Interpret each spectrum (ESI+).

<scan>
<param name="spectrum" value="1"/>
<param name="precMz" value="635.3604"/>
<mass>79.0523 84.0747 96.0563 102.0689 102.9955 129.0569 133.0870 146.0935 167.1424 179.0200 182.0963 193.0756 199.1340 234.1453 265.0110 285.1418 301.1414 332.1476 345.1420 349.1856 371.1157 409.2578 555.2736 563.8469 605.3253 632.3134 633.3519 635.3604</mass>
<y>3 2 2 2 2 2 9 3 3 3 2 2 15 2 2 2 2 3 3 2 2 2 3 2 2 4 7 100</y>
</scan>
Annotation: Low-mass fragments fit 167.1424 C11H19O+. tR 3.2 min.

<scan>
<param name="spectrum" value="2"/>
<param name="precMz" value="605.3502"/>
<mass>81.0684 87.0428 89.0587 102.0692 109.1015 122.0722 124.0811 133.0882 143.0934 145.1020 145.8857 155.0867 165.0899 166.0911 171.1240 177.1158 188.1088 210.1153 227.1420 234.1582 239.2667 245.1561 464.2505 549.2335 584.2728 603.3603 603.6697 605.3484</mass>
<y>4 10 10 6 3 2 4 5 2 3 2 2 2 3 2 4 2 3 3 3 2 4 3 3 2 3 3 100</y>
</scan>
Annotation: Low-mass fragments fit 89.0587 C4H9O2+, 87.0428 C4H7O2+. Often a marker: 89.0587 (polyethylene glycol unit); isomers are possible. tR 3.5 min.

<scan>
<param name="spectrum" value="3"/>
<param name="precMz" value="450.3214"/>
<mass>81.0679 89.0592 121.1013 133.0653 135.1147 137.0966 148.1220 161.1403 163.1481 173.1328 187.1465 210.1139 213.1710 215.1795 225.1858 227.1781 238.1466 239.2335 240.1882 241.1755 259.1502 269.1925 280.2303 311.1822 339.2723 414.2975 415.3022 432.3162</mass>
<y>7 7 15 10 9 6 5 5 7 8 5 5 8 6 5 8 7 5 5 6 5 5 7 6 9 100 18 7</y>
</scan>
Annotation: Losses from the precursor: 2 H2O to 414.2975. Tentatively glycodeoxycholic acid, CC(CCC(=O)NCC(=O)O)C1CCC2C3CCC4CC(O)CCC4(C)C3CC(O)C12C (C26H43NO5, [M+H]+). tR 3.6 min.
Candidates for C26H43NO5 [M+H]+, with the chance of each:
- glycodeoxycholic acid, CC(CCC(=O)NCC(=O)O)C1CCC2C3CCC4CC(O)CCC4(C)C3CC(O)C12C: 58%
- Glycohyodeoxycholic acid, CC(CCC(=O)NCC(=O)O)C1CCC2C3CC(O)C4CC(O)CCC4(C)C3CCC12C: 7%
- something else: 35%

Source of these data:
Species: Homo sapiens
Acquired on: maXis
Method: maXis QTOF LC-MS
Title: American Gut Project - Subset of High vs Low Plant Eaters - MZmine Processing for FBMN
